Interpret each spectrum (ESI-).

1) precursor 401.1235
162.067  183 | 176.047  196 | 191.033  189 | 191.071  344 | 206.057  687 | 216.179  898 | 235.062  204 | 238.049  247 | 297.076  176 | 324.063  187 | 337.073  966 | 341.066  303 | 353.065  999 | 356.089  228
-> Composition C21H21O8-; not identified further.

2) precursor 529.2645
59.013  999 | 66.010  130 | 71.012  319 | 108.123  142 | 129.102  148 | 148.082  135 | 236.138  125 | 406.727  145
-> Best ion formula, uncertain: C26H41O11-.

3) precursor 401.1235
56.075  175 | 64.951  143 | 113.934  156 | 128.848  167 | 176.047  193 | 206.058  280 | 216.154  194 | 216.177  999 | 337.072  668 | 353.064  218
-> Composition C21H21O8-; not identified further. A better scan would help confirm this. Much of the strong signal is not assigned to this ion.

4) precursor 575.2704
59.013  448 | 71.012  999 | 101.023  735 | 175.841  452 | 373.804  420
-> Best ion formula, uncertain: C27H43O13-. Much of the strong signal is not assigned to this ion.

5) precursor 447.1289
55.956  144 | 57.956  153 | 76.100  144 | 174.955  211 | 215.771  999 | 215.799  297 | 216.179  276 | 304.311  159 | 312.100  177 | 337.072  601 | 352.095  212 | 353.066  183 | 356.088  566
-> Composition C22H23O10-; not identified further. This ion alone may not settle the call. Much of the strong signal is not assigned to this ion.

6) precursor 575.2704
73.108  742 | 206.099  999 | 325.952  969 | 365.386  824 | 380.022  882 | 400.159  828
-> Best ion formula, uncertain: C27H43O13-. A better scan would help confirm this. Much of the strong signal is not assigned to this ion.

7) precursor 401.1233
147.044  335 | 148.052  631 | 176.047  108 C10H8O3-• | 191.034  999 | 192.043  138 C10H8O4-• | 194.060  99 | 206.057  315 C11H10O4-• | 279.066  140 C17H11O4- | 282.054  275 C16H10O5-• | 297.077  706 C17H13O5- | 322.047  148 | 337.072  752 C19H13O6- | 341.066  176 C18H13O7- | 353.066  437 C19H13O7-
-> Composition C21H21O8-; not identified further. (p = 1.00).

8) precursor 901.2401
227.034  136 C13H7O4- | 255.030  357 | 256.037  50 | 283.024  138 | 284.032  999 C15H8O6-• | 285.040  137 C15H9O6-
-> Likely formula C42H46O22 ([M-H]-, ion C42H45O22-). Likely class: Flavonoids. (p = 0.99).
Possible structures for C42H46O22 [M-H]- (probability): CC1OC(OC2C(Oc3c(-c4ccc(O)cc4)oc4cc(OC5OC(COC(=O)C=Cc6ccc(O)cc6)C(O)C(O)C5O)cc(O)c4c3=O)OC(CO)C(O)C2O)C(O)C(O)C1O, p=23%; CC1OC(Oc2c(-c3ccc(O)cc3)oc3cc(OC4OC(CO)C(O)C(O)C4O)cc(O)c3c2=O)C(OC2OC(COC(=O)C=Cc3ccc(O)cc3)C(O)C(O)C2O)C(O)C1O, p=9%; Kaempferol 3-neohesperidoside-7-(2''-p-coumarylglucoside), CC1OC(OC2C(Oc3c(-c4ccc(O)cc4)oc4cc(OC5OC(CO)C(O)C(O)C5OC(=O)C=Cc5ccc(O)cc5)cc(O)c4c3=O)OC(CO)C(O)C2O)C(O)C(O)C1O, p=6%; none of these, p=62%

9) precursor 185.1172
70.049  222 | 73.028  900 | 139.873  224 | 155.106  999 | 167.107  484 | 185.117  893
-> Likely formula C10H18O3 ([M-H]-, ion C10H17O3-).

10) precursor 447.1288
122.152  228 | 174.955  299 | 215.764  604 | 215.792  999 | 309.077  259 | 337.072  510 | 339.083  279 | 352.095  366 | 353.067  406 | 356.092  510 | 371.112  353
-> Composition C22H23O10-; not identified further. This ion alone may not settle the call. Much of the strong signal is not assigned to this ion.

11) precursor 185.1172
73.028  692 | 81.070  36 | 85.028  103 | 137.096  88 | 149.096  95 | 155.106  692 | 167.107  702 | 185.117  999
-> Best ion formula, uncertain: C10H17O3-. A better scan would help confirm this.

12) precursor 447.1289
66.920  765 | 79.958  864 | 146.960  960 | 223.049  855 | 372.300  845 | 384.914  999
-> Composition C22H23O10-; not identified further. This ion alone may not settle the call. Much of the strong signal is not assigned to this ion.

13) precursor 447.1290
155.126  595 | 250.063  999 C16H10O3-• | 282.054  742 C16H10O5-• | 286.910  702 | 294.053  919 C17H10O5-• | 342.707  659
-> Tentatively COc1cc(C2Oc3c(OC)cc(C=CC(=O)O)cc3C2CO)cc(OC)c1O or a related isomer (C21H22O8, [M+HCOO]-). This ion alone may not settle the call. (p = 0.51).

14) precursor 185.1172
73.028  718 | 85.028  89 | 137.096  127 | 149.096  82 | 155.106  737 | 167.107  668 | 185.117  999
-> Best ion formula, uncertain: C10H17O3-. A better scan would help confirm this.

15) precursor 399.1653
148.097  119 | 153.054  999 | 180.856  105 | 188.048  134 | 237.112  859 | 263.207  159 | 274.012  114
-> Composition C19H27O9-; not identified further. A better scan would help confirm this. Much of the strong signal is not assigned to this ion.

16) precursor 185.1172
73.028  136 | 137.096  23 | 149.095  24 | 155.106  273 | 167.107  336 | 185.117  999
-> Best ion formula, uncertain: C10H17O3-. A better scan would help confirm this.

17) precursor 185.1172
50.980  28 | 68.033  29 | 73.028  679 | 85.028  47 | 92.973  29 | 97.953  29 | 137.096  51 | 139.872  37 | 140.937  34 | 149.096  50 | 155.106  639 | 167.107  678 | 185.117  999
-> Best ion formula, uncertain: C10H17O3-. A better scan would help confirm this.

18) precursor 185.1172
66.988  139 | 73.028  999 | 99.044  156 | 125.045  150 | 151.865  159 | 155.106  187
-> Best ion formula, uncertain: C10H17O3-. A better scan would help confirm this.

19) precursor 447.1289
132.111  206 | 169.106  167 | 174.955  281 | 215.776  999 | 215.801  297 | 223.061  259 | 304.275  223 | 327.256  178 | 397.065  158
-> Composition C22H23O10-; not identified further. This ion alone may not settle the call. Much of the strong signal is not assigned to this ion.

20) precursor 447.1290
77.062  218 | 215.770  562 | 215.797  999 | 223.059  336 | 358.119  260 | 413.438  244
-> Composition C22H23O10-; not identified further. This ion alone may not settle the call. Much of the strong signal is not assigned to this ion.

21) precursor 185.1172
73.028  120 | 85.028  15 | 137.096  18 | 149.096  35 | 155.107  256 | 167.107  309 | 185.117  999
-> Best ion formula, uncertain: C10H17O3-. A better scan would help confirm this.

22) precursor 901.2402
283.024  89 | 284.032  999 C15H8O6-• | 285.040  139 C15H9O6- | 593.146  53
-> Likely formula C42H46O22 ([M-H]-, ion C42H45O22-). Likely class: Flavonoids. (p = 0.99).
Possible structures for C42H46O22 [M-H]- (probability): CC1OC(OC2C(Oc3c(-c4ccc(O)cc4)oc4cc(OC5OC(COC(=O)C=Cc6ccc(O)cc6)C(O)C(O)C5O)cc(O)c4c3=O)OC(CO)C(O)C2O)C(O)C(O)C1O, p=23%; CC1OC(Oc2c(-c3ccc(O)cc3)oc3cc(OC4OC(CO)C(O)C(O)C4O)cc(O)c3c2=O)C(OC2OC(COC(=O)C=Cc3ccc(O)cc3)C(O)C(O)C2O)C(O)C1O, p=9%; Kaempferol 3-neohesperidoside-7-(2''-p-coumarylglucoside), CC1OC(OC2C(Oc3c(-c4ccc(O)cc4)oc4cc(OC5OC(CO)C(O)C(O)C5OC(=O)C=Cc5ccc(O)cc5)cc(O)c4c3=O)OC(CO)C(O)C2O)C(O)C(O)C1O, p=6%; none of these, p=62%

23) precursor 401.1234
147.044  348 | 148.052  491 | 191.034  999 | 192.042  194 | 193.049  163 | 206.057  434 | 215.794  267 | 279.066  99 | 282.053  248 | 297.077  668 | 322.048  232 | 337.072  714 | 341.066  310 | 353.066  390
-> Composition C21H21O8-; not identified further.

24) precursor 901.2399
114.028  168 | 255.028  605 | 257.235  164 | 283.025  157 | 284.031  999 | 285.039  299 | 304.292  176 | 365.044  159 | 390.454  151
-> Composition C42H45O22-; not identified further.

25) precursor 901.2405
174.114  53 | 227.034  127 C13H7O4- | 255.030  406 | 283.023  96 | 284.032  999 C15H8O6-• | 285.042  72 | 304.291  56
-> Likely formula C42H46O22 ([M-H]-, ion C42H45O22-). Likely class: Flavonoids. (p = 0.99).
Possible structures for C42H46O22 [M-H]- (probability): CC1OC(OC2C(Oc3c(-c4ccc(O)cc4)oc4cc(OC5OC(COC(=O)C=Cc6ccc(O)cc6)C(O)C(O)C5O)cc(O)c4c3=O)OC(CO)C(O)C2O)C(O)C(O)C1O, p=23%; CC1OC(Oc2c(-c3ccc(O)cc3)oc3cc(OC4OC(CO)C(O)C(O)C4O)cc(O)c3c2=O)C(OC2OC(COC(=O)C=Cc3ccc(O)cc3)C(O)C(O)C2O)C(O)C1O, p=9%; Kaempferol 3-neohesperidoside-7-(2''-p-coumarylglucoside), CC1OC(OC2C(Oc3c(-c4ccc(O)cc4)oc4cc(OC5OC(CO)C(O)C(O)C5OC(=O)C=Cc5ccc(O)cc5)cc(O)c4c3=O)OC(CO)C(O)C2O)C(O)C(O)C1O, p=6%; none of these, p=62%

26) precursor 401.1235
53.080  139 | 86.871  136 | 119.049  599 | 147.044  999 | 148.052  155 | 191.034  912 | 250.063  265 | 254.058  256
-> Composition C21H21O8-; not identified further. A better scan would help confirm this.

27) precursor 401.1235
147.045  206 C9H7O2- | 148.052  610 | 151.037  145 | 191.034  999 C10H7O4- | 206.058  314 C11H10O4-• | 265.323  142 | 297.074  239 | 337.071  359 C19H13O6-
-> Likely formula C21H22O8 ([M-H]-, ion C21H21O8-). (p = 0.71).

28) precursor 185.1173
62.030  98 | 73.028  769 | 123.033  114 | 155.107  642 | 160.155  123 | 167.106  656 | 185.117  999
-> Best ion formula, uncertain: C10H17O3-. A better scan would help confirm this.

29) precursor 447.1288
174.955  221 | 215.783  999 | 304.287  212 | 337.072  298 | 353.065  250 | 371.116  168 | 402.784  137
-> Composition C22H23O10-; not identified further. This ion alone may not settle the call. Much of the strong signal is not assigned to this ion.
